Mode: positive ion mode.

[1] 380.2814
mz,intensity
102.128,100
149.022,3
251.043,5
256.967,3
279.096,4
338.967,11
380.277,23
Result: Tentative formulas, best first: C22H38NO4+ (36% of fragment height). Fragments with one fitting formula: 102.128 C6H16N+. Eluted at 9 s.

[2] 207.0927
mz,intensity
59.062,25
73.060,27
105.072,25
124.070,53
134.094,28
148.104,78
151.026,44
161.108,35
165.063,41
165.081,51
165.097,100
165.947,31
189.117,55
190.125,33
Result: Not annotated. Eluted at 8 s.

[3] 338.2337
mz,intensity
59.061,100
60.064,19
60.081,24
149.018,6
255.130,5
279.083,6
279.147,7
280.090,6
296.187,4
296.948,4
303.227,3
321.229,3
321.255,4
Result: Fragments with one fitting formula: 60.081 C3H10N+, 59.061 C2H7N2+. Eluted at 7 s.

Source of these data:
Organism: Homo sapiens
Genotype: PNPLA3 wild type overexpression
Medium: delipidated serum DMEM
Strain: HuH-7_Lok
Material: HuH-7_Lok liver cell line cells
Dose: 200 µM oleate for 24 h
Treatment: BSA-oleate
Project: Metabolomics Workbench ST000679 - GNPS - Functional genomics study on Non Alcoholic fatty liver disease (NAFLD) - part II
